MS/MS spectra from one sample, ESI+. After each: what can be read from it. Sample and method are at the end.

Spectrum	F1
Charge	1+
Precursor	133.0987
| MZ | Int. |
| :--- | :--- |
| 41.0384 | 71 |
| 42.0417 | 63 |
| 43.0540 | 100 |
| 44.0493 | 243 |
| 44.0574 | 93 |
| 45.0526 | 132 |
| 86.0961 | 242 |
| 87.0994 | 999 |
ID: No confident match or formula. The spectrum may be mixed. RT 2.1 min. CE 35.

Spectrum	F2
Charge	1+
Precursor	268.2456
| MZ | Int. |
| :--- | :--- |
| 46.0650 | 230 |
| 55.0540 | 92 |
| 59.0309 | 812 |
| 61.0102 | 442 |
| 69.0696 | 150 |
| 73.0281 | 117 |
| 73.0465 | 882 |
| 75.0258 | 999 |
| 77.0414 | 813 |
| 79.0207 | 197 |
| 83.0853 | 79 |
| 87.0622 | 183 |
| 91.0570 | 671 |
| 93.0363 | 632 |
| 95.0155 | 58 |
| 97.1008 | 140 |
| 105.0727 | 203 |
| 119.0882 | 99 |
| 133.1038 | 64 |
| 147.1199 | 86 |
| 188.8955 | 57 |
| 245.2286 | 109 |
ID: Not annotated. RT 2.0 min. CE 35.

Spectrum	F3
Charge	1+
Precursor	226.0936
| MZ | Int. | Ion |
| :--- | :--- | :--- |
| 45.0334 | 405 | C2H5O+ |
| 70.0398 | 43 |  |
| 91.0540 | 79 |  |
| 110.0347 | 91 | C4H4N3O+ |
| 116.9660 | 87 |  |
| 135.0299 | 85 | C5H3N4O+ |
| 142.9817 | 43 |  |
| 152.0566 | 999 | C5H6N5O+ |
| 153.0406 | 134 | C5H5N4O2+ |
ID: Tentatively Acyclovir, Nc1nc(O)c2ncn(COCCO)c2n1 or a related isomer (C8H11N5O3, [M+H]+). RT 2.0 min. CE 35.
Ranked candidates for C8H11N5O3 [M+H]+: 38% Acyclovir, Nc1nc(O)c2ncn(COCCO)c2n1 | 5% 2-amino-7-(2-hydroxyethoxymethyl)-1H-purin-6-one, Nc1nc2ncn(COCCO)c2c(=O)[nH]1 | 5% Nc1nc2nn(COCCO)cc2c(=O)[nH]1 | 5% 6-amino-7-(2-hydroxyethoxymethyl)-1H-purin-2-one, Nc1[nH]c(=O)nc2ncn(COCCO)c12 | 4% 2-amino-9-[2-(hydroxymethoxy)ethyl]-1H-purin-6-one, Nc1nc2c(ncn2CCOCO)c(=O)[nH]1 | 43% none of these

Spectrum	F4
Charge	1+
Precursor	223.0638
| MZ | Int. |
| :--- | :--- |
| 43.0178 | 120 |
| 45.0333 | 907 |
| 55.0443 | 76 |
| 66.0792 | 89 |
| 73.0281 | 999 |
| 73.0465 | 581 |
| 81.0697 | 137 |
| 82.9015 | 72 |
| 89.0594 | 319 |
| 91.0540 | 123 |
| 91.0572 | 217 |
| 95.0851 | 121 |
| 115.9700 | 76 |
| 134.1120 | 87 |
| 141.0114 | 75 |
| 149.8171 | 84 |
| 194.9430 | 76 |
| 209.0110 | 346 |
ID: Not annotated. RT 2.0 min. CE 35.

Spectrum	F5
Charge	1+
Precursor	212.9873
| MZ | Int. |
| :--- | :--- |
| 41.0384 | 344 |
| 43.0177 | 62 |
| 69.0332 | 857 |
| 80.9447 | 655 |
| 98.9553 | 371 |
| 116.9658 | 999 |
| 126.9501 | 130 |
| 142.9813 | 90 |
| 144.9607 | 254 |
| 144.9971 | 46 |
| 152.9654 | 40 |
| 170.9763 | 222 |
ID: Losses from the precursor: C2H2O to 170.9763, C5H8O4 to 80.9447. RT 2.0 min. CE 35.

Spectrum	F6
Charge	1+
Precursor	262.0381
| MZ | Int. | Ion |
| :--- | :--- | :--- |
| 69.9498 | 67 |  |
| 89.9395 | 72 |  |
| 91.0539 | 404 | C7H7+ benzyl/tropylium |
| 95.0488 | 49 | C6H7O+ |
| 107.9500 | 44 |  |
| 113.9759 | 194 | C4H2O2S+• |
| 119.0488 | 308 | C8H7O+ |
| 123.0437 | 122 | C7H7O2+ |
| 136.0753 | 999 | C8H10NO+ tyrosine immonium |
| 147.9812 | 47 |  |
| 175.9763 | 49 |  |
| 193.9867 | 44 |  |
| 216.0320 | 175 | C8H10NO4S+ |
ID: [M+H]+ of C9H11NO6S, probably tyrosine O-sulfate, NC(Cc1ccc(OS(=O)(=O)O)cc1)C(=O)O. Class: Carboxylic acids and derivatives. RT 2.0 min. CE 35.
Ranked candidates for C9H11NO6S [M+H]+: 73% tyrosine O-sulfate, NC(Cc1ccc(OS(=O)(=O)O)cc1)C(=O)O | 27% none of these

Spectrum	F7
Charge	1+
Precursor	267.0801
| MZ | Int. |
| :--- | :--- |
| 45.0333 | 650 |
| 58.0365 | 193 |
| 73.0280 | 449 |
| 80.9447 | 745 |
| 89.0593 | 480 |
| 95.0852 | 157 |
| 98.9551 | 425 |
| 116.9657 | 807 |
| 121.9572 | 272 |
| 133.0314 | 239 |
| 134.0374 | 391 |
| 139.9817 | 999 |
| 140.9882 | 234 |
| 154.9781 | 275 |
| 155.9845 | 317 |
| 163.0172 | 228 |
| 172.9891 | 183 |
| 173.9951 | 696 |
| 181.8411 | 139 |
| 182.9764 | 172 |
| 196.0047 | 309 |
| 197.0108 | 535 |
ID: Not annotated. RT 1.8 min. CE 35.

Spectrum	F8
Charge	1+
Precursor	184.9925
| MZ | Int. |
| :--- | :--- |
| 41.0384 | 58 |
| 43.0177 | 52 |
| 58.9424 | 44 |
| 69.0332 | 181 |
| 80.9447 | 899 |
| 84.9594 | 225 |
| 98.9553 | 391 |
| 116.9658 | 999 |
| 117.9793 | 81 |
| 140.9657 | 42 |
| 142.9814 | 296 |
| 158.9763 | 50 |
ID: Reads as inorganic or metal-containing ion. RT 2.0 min. CE 35.

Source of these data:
Species: Homo sapiens
Acquired on: Thermo Orbitrap Fusion Lumos Tribrid
Study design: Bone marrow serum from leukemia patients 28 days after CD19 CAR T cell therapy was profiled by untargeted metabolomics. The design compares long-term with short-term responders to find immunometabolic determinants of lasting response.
Method: reversed-phase positive
Treatment: CD19 CAR T cell therapy
Time: day 28 after CAR T infusion
Clinical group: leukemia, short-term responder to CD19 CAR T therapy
Material: bone marrow serum
Dataset: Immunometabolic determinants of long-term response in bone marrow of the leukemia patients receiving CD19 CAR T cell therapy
